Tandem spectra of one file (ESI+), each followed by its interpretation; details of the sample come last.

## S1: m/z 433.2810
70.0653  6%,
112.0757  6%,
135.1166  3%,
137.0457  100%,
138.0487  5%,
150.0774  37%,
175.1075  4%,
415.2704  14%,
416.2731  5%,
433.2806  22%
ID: Mass differences fit H2O to 415.2704. Low-mass fragments fit 150.0774 C6H8N5+, 137.0457 C5H5N4O+, 112.0757 C6H10NO+, 70.0653 C4H8N+. RT 637 s.

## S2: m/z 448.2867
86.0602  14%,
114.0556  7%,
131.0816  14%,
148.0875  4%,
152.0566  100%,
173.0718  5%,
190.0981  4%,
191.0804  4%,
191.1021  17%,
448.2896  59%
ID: Low-mass fragments fit 131.0816 C5H11N2O2+, 86.0602 C4H8NO+. RT 637 s.

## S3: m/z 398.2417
100.1125  3% (C6H14N+),
114.1275  11% (C7H16N+),
396.3459  8%,
398.2419  100% (precursor)
ID: Tentatively CC(C)(C)C(=O)Nc1cc(NC(=O)C(C)(C)C)cc(NC(=O)C(C)(C)C)c1 (C21H33N3O3, [M+Na]+). Likely class: Benzene and substituted derivatives. This ion alone may not settle the call. RT 638 s.

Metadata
Organism or sample type: Pseudoalteromonas
Acquired on: impact II
Preparation in this study: Ethyl acetate extraction of cultures (solid phase extraction C18 for Burkholderia); reverse phase C18 LC-MS on a Bruker impact II, positive electrospray; sulfadimethoxine internal standard.
This injection: extract: dried (lyophilized) material; material: bacterial culture from coral isolate
